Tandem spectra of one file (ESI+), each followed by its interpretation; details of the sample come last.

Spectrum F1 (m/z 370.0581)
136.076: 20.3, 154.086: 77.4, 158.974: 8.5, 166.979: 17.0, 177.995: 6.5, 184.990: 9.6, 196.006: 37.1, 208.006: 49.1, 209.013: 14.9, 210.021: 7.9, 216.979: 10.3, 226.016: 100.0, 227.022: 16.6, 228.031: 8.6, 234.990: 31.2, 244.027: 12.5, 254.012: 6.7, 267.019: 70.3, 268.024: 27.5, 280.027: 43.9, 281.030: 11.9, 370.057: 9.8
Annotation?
Probably not a sample metabolite as such: iron adduct ion, FeC14H20NO7+. It comes off at 60 s.

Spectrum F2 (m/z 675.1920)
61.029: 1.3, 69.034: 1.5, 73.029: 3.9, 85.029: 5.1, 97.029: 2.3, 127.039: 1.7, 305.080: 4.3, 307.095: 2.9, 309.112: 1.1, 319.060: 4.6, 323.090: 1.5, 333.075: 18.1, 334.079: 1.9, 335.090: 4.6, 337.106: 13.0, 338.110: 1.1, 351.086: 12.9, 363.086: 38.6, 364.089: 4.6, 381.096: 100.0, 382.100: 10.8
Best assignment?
By mass alone: 85.029 C4H5O2+. No formula scored well. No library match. It comes off at 172 s.

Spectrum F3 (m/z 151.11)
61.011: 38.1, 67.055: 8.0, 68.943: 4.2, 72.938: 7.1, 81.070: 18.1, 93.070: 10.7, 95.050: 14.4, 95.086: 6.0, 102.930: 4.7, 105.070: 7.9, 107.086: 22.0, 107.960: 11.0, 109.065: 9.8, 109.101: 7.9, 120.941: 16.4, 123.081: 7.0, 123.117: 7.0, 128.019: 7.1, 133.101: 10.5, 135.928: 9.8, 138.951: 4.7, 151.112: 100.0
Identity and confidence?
By mass alone: 133.101 C10H13+, 123.081 C8H11O+, 109.101 C8H13+, 109.065 C7H9O+, 107.086 C8H11+, 105.070 C8H9+, 93.070 C7H9+, 81.070 C6H9+. No formula scored well. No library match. It comes off at 140 s.

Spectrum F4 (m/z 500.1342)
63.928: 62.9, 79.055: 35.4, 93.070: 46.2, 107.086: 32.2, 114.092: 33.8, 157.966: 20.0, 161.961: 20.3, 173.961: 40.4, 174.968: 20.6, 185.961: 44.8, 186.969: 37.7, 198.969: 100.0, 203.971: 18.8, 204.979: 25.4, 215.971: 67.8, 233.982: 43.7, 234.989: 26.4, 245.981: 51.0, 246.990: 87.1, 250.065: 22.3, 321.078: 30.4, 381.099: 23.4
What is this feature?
By mass alone: 114.092 C6H12NO+, 107.086 C8H11+, 93.070 C7H9+, 79.055 C6H7+. No formula scored well. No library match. It comes off at 164 s.

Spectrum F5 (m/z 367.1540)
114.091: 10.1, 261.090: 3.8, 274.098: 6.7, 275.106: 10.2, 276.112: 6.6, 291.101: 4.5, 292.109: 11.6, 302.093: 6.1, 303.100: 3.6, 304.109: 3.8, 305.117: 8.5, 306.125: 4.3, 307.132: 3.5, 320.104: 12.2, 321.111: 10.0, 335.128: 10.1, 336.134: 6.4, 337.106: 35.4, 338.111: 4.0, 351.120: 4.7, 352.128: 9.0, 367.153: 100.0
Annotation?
By mass alone: 114.091 C6H12NO+. No formula scored well. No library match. It comes off at 154 s.

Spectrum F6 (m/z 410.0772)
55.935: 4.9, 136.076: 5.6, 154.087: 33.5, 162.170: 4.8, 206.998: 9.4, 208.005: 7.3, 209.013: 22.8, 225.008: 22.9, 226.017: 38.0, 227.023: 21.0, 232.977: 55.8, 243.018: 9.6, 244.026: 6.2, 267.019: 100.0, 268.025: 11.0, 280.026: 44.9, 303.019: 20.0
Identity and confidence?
By mass alone: 154.087 C8H12NO2+, 136.076 C8H10NO+. No formula scored well. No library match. It comes off at 60 s.

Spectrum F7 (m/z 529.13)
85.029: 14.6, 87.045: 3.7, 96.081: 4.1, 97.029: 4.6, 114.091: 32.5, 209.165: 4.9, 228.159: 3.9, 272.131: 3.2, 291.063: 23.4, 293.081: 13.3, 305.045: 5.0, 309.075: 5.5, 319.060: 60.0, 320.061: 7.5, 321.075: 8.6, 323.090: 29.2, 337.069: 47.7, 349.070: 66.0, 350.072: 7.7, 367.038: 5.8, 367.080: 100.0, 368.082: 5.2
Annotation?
By mass alone: 114.091 C6H12NO+, 85.029 C4H5O2+. No formula scored well. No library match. It comes off at 168 s.

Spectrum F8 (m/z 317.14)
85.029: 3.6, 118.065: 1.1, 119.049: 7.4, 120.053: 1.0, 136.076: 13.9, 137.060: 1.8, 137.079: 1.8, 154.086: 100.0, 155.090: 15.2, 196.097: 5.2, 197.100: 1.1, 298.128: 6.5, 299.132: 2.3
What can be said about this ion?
By mass alone: 136.076 C8H10NO+. No formula scored well. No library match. It comes off at 60 s.

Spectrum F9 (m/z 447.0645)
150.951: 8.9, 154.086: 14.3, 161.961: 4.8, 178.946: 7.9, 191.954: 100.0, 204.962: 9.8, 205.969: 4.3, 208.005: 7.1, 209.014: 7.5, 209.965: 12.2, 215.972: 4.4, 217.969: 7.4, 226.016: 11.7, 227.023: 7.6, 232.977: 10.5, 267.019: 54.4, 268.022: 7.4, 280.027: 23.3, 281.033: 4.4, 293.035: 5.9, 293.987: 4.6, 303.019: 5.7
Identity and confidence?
Probably not a sample metabolite as such: iron adduct ion, FeC16H25NO8S+. It comes off at 60 s.

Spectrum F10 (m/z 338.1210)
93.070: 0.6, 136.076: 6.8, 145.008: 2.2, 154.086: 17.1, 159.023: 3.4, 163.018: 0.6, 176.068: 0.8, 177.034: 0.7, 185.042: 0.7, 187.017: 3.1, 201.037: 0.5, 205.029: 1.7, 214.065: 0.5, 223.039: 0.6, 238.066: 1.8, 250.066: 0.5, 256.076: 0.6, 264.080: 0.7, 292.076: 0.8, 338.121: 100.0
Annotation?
By mass alone: 154.086 C8H12NO2+, 136.076 C8H10NO+. Often a marker: 136.076 (tyrosine immonium); isomers are possible. No formula scored well. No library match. It comes off at 60 s.

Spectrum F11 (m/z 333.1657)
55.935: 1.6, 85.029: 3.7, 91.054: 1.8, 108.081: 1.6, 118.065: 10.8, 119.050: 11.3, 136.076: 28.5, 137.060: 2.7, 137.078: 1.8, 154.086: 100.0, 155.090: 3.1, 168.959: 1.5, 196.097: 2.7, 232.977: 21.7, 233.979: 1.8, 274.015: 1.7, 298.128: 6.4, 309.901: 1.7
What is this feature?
By mass alone: 154.086 C8H12NO2+, 136.076 C8H10NO+, 118.065 C8H8N+. Often a marker: 136.076 (tyrosine immonium); isomers are possible. No formula scored well. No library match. It comes off at 60 s.

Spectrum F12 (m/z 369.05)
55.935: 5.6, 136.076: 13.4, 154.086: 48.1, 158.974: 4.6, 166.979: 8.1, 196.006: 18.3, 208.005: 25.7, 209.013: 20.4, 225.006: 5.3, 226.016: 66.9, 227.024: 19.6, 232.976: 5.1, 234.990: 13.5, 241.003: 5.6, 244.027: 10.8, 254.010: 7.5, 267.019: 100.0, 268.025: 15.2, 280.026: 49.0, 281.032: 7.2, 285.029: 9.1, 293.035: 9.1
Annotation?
By mass alone: 154.086 C8H12NO2+, 136.076 C8H10NO+. No formula scored well. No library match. It comes off at 60 s.

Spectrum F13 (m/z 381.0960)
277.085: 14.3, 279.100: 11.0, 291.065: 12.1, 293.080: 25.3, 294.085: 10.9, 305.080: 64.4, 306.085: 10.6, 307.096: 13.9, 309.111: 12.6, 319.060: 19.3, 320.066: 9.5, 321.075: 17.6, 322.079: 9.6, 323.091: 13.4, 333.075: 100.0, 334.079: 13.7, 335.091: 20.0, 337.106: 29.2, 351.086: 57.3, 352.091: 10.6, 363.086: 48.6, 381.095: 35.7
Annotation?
No formula scored well. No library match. It comes off at 173 s.

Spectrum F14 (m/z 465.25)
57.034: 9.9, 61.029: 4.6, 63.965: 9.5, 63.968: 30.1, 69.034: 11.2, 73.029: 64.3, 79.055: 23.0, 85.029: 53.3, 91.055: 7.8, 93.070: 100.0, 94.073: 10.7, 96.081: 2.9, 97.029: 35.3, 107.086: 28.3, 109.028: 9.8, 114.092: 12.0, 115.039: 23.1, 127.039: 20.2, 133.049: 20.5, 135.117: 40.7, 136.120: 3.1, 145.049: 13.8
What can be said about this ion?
By mass alone: 135.117 C10H15+, 115.039 C5H7O3+, 107.086 C8H11+, 97.029 C5H5O2+, 93.070 C7H9+, 85.029 C4H5O2+, 79.055 C6H7+, 73.029 C3H5O2+. No formula scored well. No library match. It comes off at 165 s.

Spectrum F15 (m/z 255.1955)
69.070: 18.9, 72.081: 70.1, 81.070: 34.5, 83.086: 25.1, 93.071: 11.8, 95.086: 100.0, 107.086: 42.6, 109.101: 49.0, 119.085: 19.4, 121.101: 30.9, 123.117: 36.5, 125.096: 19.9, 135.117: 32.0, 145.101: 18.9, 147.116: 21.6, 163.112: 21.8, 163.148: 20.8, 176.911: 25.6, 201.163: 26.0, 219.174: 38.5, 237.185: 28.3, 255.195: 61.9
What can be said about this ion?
By mass alone: 163.148 C12H19+, 135.117 C10H15+, 123.117 C9H15+, 109.101 C8H13+, 107.086 C8H11+, 95.086 C7H11+, 83.086 C6H11+, 81.070 C6H9+. No formula scored well. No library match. It comes off at 171 s.

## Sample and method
Source: Euphorbiaceae
Mass spectrometer: Q-Exactive Plus
Preparation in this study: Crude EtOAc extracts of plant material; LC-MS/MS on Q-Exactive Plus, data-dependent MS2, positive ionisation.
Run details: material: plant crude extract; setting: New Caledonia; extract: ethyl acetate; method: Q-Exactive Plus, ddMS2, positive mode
Data set: New Caledonian Euphorbiaceae part2
